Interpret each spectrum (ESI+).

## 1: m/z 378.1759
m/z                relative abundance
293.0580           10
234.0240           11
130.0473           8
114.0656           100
Not annotated. Eluted at 1.6 min.

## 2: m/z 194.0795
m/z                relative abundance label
165.0503           7
149.0588           4                  C9H9O2+ (CH3NO lost)
146.0583           29                 C9H8NO+ (CH4O2 lost)
138.0637           6
133.0492           4
132.0408           7
129.0487           6
128.0480           12                 C9H6N+ (CH6O3 lost)
121.0269           67                 C7H5O2+ (C3H7NO lost)
106.0361           7
105.0326           100                C7H5O+ (C3H7NO2 lost)
95.0480            22                 C6H7O+ (C4H5NO2 lost)
77.0368            14
Ion C10H12NO3+, likely [M+H]+ of C10H11NO3; structure open. (p = 0.75). Eluted at 2.5 min.
Structure candidates for C10H11NO3 [M+H]+, most likely first: Betamipron, O=C(O)CCNC(=O)c1ccccc1: 0.22; 2-amino-4-oxo-4-phenylbutanoic acid, NC(CC(=O)c1ccccc1)C(=O)O: 0.10; something else: 0.68

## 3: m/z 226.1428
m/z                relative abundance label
226.1427           30                 C12H20NO3+ precursor
180.1353           4
170.0823           4
169.1225           6
167.1280           4
166.1226           5
150.0623           4
149.0575           13                 C9H9O2+ (C3H11NO lost)
147.1151           5                  C11H15+ (CH5NO3 lost)
142.0842           15                 C7H12NO2+ (C5H8O lost)
136.0456           6
135.0424           100
134.0580           5
123.0779           4
111.0431           5                  C6H7O2+
110.0574           13
108.0495           5
107.0473           55                 C7H7O+
105.0448           7
95.0492            10                 C6H7O+
91.0534            5                  C7H7+
86.0226            16                 C3H4NO2+
83.0495            11
81.0684            7                  C6H9+
79.0534            39                 C6H7+
Ion formula probably C12H20NO3+. This spectrum alone may not be enough to confirm it. (p = 0.66). Eluted at 3.7 min.

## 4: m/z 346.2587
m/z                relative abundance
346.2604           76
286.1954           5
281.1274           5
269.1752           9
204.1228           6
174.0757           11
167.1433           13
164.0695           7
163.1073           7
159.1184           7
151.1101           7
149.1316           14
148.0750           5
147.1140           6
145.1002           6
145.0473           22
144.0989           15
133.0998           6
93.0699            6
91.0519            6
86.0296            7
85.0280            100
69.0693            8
Fragments with one fitting formula: 174.0757 C8H8N5+, 133.0998 C10H13+, 85.0280 C4H5O2+, 69.0693 C5H9+. Tentative formulas, best first: C18H36NO5+ (41% of fragment height). Eluted at 4.4 min.

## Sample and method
Organism or sample type: Homo sapiens
MS platform: maXis
Treatment: shipping simulation
Material: urine
Data set: Urine Storage Study 5.16.22
Tags: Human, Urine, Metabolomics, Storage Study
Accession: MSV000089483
